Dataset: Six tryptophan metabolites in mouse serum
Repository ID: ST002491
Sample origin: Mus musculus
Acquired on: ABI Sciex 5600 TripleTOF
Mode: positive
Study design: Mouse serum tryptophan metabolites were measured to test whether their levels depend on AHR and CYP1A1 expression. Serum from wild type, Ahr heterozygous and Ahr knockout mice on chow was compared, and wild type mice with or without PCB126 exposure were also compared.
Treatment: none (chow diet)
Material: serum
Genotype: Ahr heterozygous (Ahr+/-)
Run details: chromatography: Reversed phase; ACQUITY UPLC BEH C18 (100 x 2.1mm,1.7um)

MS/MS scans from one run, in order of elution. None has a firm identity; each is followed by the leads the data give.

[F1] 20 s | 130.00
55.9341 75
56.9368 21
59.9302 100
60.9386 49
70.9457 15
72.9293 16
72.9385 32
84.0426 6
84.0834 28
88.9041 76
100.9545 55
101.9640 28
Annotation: Likely inorganic or metal-containing ion.

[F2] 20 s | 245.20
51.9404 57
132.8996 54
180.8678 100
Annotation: Likely inorganic or metal-containing ion. This scan alone may not settle the call.

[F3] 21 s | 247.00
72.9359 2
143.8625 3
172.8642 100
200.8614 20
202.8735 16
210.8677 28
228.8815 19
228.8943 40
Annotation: Likely inorganic or metal-containing ion. The spectrum may be mixed.

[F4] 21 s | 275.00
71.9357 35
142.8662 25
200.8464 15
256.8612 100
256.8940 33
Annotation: Likely inorganic or metal-containing ion. This scan alone may not settle the call.

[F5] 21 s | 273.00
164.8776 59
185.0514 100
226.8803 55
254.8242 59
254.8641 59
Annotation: Likely inorganic or metal-containing ion. This scan alone may not settle the call.

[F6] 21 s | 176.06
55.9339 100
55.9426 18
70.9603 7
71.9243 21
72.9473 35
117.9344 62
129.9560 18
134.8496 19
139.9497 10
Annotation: Likely inorganic or metal-containing ion. This scan alone may not settle the call.

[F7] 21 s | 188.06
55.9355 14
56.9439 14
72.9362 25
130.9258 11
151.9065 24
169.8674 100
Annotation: Likely inorganic or metal-containing ion. This scan alone may not settle the call.

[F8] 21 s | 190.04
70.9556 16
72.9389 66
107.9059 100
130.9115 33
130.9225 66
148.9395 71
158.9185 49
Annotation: Likely inorganic or metal-containing ion. This scan alone may not settle the call.

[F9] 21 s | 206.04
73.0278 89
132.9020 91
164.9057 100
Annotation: Likely inorganic or metal-containing ion. This scan alone may not settle the call.

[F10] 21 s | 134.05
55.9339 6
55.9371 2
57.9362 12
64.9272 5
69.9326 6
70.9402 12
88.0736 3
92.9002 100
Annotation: Likely inorganic or metal-containing ion.

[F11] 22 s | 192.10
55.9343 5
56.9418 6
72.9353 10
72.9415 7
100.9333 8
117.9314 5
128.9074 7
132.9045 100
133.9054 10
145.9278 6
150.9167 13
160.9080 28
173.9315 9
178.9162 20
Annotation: Likely inorganic or metal-containing ion.

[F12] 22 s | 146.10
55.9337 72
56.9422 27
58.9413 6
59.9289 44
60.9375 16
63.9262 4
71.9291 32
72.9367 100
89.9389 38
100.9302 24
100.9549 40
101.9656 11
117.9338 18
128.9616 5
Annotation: Likely inorganic or metal-containing ion.

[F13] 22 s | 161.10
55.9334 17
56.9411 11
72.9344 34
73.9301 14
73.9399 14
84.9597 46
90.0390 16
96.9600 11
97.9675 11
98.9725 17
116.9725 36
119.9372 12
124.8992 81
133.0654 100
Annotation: Likely inorganic or metal-containing ion.

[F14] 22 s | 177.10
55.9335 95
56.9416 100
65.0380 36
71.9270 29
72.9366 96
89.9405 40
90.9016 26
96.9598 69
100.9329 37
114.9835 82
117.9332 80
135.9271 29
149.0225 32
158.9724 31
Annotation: Likely inorganic or metal-containing ion.

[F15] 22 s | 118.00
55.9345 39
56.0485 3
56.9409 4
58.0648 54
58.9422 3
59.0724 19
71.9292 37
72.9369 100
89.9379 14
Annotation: Likely inorganic or metal-containing ion.

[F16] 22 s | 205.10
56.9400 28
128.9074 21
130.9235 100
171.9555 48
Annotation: Likely inorganic or metal-containing ion. This scan alone may not settle the call. The spectrum may be mixed.

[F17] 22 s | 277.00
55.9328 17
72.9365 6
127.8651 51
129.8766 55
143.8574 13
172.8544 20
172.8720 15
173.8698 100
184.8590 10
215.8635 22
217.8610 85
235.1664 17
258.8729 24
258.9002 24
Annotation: Likely inorganic or metal-containing ion.

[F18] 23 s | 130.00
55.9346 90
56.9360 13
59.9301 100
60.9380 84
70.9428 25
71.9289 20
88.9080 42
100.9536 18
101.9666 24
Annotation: Likely inorganic or metal-containing ion.

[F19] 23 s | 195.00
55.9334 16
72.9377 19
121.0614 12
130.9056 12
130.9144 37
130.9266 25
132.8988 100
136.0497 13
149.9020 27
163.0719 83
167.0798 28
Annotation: Likely inorganic or metal-containing ion. This scan alone may not settle the call.

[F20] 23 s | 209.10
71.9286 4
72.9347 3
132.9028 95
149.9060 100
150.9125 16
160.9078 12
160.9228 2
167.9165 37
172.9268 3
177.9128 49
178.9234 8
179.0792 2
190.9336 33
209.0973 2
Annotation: Likely inorganic or metal-containing ion.

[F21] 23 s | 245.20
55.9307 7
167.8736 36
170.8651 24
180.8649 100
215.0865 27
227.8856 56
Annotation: Likely inorganic or metal-containing ion. This scan alone may not settle the call.

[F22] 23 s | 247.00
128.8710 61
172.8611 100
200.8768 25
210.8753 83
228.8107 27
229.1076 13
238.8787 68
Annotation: Likely inorganic or metal-containing ion.

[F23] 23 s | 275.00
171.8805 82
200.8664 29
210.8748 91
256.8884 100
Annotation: Likely inorganic or metal-containing ion. This scan alone may not settle the call.

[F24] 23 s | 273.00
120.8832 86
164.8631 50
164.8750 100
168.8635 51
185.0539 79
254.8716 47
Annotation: Likely inorganic or metal-containing ion.

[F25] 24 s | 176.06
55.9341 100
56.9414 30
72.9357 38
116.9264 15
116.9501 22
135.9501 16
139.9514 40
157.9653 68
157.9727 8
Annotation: Likely inorganic or metal-containing ion.

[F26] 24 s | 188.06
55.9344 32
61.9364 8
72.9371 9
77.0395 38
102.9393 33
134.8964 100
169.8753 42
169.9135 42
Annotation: Likely inorganic or metal-containing ion. This scan alone may not settle the call.

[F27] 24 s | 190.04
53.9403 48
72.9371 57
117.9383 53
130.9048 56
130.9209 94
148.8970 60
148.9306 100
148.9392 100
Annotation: Likely inorganic or metal-containing ion. This scan alone may not settle the call.

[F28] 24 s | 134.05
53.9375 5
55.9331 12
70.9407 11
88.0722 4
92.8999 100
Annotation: Likely inorganic or metal-containing ion.

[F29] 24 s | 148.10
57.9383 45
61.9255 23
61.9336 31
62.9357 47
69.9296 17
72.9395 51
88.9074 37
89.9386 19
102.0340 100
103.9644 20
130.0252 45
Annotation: Likely inorganic or metal-containing ion. This scan alone may not settle the call.
